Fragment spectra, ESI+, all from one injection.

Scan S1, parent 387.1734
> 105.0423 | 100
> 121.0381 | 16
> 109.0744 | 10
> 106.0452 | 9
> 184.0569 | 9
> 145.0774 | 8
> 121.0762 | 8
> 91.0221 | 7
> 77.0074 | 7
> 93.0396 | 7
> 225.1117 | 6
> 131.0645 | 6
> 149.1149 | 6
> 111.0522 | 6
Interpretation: Low-mass fragments fit 121.0762 C7H9N2+. Formula: undetermined. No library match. RT 4.3 min.

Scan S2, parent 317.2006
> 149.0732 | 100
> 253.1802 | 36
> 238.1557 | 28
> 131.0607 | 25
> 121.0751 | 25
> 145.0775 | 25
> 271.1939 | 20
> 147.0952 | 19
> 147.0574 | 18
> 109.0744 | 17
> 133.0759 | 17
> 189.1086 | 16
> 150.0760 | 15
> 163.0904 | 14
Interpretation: Losses from the precursor: CH2O2 to 271.1939. Low-mass fragments fit 133.0759 C8H9N2+, 131.0607 C8H7N2+. Formula: undetermined. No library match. RT 4.4 min.

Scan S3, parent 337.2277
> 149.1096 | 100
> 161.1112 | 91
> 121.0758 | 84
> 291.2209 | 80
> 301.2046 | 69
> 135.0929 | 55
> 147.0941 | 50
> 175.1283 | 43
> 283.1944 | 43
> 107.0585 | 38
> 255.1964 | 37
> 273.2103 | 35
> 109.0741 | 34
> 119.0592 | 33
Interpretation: Losses from the precursor: CH2O2 to 291.2209, 3 H2O to 283.1944, CH2O2 + H2O to 273.2103. Low-mass fragments fit 121.0758 C7H9N2+. Formula: undetermined. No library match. RT 4.7 min.

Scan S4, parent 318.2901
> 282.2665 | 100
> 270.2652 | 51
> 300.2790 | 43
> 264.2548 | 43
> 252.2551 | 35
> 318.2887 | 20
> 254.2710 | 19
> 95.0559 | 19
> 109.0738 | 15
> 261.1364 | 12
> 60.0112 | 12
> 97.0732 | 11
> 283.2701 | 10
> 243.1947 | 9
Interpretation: Losses from the precursor: H2O to 300.2790. Formula: undetermined. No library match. RT 4.7 min.

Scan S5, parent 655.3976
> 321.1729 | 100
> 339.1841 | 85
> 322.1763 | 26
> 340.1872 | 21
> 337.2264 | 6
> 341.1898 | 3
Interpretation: Best ion formula, uncertain: C40H56NaO6+. RT 4.8 min.

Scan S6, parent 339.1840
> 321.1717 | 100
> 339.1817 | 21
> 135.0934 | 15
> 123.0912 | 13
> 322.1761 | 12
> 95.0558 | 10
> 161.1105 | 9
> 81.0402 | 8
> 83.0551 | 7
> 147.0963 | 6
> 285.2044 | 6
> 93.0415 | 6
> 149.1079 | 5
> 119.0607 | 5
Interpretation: Losses from the precursor: H2O to 321.1717. Low-mass fragments fit 119.0607 C7H7N2+. Ranked ion formulas (unconfirmed): C17H28N2O3P+ (31% of fragment height). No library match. RT 4.8 min.

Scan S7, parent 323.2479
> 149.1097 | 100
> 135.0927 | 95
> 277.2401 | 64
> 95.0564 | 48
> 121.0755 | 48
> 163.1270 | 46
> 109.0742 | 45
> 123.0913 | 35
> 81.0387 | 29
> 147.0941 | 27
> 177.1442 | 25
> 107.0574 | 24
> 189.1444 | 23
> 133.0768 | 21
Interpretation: Low-mass fragments fit 123.0913 C7H11N2+. Formula: undetermined. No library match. RT 4.8 min.

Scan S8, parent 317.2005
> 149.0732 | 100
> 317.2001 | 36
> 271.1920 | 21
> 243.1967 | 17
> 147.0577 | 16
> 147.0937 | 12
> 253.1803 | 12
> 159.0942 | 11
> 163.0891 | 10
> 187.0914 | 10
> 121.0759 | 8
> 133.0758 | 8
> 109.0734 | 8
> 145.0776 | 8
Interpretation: Low-mass fragments fit 133.0758 C8H9N2+, 121.0759 C7H9N2+. Formula: undetermined. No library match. RT 5.0 min.

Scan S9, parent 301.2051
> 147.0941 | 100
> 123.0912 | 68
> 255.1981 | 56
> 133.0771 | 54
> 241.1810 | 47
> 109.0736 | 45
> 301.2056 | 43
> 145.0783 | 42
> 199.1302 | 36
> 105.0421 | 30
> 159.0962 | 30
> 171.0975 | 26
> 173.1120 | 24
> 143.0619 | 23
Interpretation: Losses from the precursor: CH2O2 to 255.1981. Low-mass fragments fit 123.0912 C7H11N2+. Formula: undetermined. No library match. RT 5.0 min.

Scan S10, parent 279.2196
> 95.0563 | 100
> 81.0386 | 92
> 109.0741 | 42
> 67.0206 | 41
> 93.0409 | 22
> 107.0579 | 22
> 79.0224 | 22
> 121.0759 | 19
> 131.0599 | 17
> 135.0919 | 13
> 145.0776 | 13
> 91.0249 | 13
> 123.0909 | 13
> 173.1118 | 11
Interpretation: Low-mass fragments fit 135.0919 C8H11N2+, 121.0759 C7H9N2+. Formula: undetermined. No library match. RT 5.1 min.

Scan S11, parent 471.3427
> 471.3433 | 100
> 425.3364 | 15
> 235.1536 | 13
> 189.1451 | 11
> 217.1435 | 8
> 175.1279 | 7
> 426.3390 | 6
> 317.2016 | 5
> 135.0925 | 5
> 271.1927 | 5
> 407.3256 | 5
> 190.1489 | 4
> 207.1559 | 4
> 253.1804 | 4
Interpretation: Losses from the precursor: CH2O2 to 425.3364, CH2O2 + H2O to 407.3256. Formula: undetermined. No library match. RT 5.1 min.

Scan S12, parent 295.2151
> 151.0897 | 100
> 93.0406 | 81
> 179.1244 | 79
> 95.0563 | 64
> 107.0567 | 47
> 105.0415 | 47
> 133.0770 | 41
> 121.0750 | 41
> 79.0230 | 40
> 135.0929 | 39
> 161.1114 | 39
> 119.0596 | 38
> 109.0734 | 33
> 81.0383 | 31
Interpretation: Formula: undetermined. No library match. RT 5.2 min.

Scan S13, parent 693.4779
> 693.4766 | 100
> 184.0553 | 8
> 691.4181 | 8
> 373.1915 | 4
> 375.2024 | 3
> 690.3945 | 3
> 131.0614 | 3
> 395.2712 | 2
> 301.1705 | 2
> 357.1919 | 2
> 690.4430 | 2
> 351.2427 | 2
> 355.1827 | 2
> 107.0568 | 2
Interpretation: Formula: undetermined. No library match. RT 5.4 min.

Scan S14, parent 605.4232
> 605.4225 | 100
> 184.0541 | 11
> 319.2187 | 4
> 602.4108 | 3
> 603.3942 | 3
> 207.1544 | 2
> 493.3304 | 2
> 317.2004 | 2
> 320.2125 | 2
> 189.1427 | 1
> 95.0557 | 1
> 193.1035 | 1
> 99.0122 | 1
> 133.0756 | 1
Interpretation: Low-mass fragments fit 133.0756 C8H9N2+. Formula: undetermined. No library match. RT 5.4 min.

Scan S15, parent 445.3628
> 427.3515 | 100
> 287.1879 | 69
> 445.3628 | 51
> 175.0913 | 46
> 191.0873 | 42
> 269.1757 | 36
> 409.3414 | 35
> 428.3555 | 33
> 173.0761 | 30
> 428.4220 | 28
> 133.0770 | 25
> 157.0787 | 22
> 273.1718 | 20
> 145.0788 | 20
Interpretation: Losses from the precursor: H2O to 427.3515, 2 H2O to 409.3414. Formula: undetermined. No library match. RT 5.5 min.

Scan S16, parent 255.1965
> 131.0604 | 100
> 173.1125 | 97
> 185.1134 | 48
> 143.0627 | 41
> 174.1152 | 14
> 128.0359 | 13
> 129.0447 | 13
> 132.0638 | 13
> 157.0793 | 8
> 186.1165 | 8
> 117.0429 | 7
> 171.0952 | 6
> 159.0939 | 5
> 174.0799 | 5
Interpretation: Formula: undetermined. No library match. RT 5.5 min.

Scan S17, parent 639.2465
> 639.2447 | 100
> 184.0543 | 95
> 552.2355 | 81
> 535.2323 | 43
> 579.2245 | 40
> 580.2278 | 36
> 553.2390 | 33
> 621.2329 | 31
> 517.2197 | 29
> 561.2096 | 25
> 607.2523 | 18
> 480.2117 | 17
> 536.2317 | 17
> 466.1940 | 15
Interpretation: Likely formula C35H34N4O8 ([M+H]+, ion C35H35N4O8+). RT 5.6 min.

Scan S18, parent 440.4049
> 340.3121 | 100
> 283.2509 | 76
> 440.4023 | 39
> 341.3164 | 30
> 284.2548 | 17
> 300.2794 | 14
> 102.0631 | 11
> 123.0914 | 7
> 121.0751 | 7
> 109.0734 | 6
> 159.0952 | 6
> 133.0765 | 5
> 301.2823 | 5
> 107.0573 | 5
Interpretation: Low-mass fragments fit 133.0765 C8H9N2+, 123.0914 C7H11N2+. Formula: undetermined. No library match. RT 5.6 min.

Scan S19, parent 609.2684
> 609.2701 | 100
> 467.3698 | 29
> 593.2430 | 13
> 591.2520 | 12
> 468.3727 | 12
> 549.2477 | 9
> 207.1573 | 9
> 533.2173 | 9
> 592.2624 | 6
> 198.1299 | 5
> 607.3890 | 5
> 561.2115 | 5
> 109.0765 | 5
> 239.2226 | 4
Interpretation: Low-mass fragments fit 109.0765 C6H9N2+. Formula: undetermined. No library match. RT 5.6 min.

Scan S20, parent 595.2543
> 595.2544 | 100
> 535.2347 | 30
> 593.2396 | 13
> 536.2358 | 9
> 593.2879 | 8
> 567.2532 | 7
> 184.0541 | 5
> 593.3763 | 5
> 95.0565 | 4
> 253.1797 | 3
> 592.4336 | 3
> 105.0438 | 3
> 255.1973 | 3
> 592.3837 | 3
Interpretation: Best ion formula, uncertain: C31H40NaO10+. This scan alone may not settle the call. RT 5.7 min.

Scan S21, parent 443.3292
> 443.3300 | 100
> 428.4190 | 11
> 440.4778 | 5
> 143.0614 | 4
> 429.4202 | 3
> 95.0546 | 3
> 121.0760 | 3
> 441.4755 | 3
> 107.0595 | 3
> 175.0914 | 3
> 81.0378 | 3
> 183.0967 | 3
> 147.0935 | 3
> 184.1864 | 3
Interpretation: Low-mass fragments fit 121.0760 C7H9N2+. Formula: undetermined. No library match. RT 5.8 min.

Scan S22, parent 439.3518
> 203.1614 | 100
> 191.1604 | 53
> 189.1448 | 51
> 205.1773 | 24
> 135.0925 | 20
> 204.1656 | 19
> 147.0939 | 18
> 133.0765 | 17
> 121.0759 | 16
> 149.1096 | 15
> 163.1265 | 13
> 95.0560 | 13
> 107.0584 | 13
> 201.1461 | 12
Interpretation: Low-mass fragments fit 133.0765 C8H9N2+, 121.0759 C7H9N2+. Formula: undetermined. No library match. RT 5.9 min.

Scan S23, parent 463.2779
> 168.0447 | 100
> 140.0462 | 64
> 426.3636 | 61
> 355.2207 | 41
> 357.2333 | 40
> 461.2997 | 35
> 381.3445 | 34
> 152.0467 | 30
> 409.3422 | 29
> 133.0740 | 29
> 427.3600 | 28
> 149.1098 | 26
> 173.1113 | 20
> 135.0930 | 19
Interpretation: Formula: undetermined. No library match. RT 6.3 min.

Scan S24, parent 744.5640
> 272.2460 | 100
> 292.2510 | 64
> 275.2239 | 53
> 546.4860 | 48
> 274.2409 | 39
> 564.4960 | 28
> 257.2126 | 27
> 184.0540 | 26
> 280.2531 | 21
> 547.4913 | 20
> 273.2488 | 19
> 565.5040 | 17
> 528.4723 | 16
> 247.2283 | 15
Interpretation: Best ion formula, uncertain: C41H78NO10+. RT 6.4 min.

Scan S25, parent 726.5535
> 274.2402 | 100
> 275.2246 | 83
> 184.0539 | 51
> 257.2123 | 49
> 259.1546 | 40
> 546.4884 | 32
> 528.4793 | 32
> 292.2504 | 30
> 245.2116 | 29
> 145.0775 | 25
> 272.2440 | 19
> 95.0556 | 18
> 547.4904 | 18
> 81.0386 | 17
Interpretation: Losses from the precursor: C6H12O6 to 546.4884. Formula: undetermined. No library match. RT 6.5 min.

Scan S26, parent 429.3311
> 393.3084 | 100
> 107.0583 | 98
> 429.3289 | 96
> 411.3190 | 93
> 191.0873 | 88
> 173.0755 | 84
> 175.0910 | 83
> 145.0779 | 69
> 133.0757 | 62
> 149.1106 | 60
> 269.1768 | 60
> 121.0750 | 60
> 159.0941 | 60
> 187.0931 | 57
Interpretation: Losses from the precursor: H2O to 411.3190, 2 H2O to 393.3084. Low-mass fragments fit 133.0757 C8H9N2+. Formula: undetermined. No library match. RT 6.5 min.

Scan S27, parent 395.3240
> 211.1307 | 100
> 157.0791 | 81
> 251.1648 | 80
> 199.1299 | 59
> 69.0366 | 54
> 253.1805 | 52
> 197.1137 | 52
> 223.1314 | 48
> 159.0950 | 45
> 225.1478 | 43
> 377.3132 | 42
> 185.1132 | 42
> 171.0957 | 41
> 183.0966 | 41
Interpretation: Losses from the precursor: H2O to 377.3132. Formula: undetermined. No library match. RT 6.6 min.

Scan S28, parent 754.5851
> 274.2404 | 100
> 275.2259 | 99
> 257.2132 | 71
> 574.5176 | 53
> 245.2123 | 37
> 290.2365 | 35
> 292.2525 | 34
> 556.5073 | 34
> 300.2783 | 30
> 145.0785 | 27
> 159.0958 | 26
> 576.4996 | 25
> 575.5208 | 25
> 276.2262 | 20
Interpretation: Formula: undetermined. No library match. RT 6.8 min.

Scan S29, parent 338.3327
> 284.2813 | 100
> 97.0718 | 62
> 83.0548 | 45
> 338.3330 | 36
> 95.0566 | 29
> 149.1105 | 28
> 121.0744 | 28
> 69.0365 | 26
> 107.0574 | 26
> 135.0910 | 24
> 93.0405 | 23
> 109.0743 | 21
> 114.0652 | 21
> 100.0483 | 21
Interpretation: Formula: undetermined. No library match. RT 6.9 min.

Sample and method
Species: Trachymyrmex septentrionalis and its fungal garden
Instrument: impact HD
Extract: dichloromethane:methanol 2:1
Latitude and longitude as deposited: 39.71 N, 74.66 W
Material: fungus garden
Project: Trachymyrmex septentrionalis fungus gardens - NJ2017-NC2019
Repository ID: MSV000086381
